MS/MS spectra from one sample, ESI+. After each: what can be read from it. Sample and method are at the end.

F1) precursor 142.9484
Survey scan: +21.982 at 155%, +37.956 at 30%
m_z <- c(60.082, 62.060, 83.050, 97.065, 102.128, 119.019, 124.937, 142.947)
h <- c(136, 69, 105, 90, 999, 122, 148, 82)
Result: Mass differences fit H2O to 124.937. It comes off at 53 s. Collision energy 30.

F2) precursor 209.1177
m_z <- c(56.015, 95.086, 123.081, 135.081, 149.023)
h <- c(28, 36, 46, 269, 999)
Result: Composition C12H17O3+; not identified further. This scan alone may not settle the call. Some main peaks are unassigned, so the spectrum may be mixed. The spectrum may be mixed. It comes off at 53 s. Collision energy 30.

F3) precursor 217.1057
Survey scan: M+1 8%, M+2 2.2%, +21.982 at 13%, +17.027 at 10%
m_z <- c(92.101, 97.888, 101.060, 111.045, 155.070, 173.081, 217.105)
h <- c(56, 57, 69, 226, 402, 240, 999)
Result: Small ions: 111.045 C6H7O2+, 101.060 C5H9O2+. It comes off at 54 s. Collision energy 30.

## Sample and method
Organism or sample type: Homo sapiens
Acquired on: Thermo Q Exactive Orbitrap
Material: melanoma cells
Strain: A375
Extract: methanol
Method: positive ion mode, C18 reversed phase
Sample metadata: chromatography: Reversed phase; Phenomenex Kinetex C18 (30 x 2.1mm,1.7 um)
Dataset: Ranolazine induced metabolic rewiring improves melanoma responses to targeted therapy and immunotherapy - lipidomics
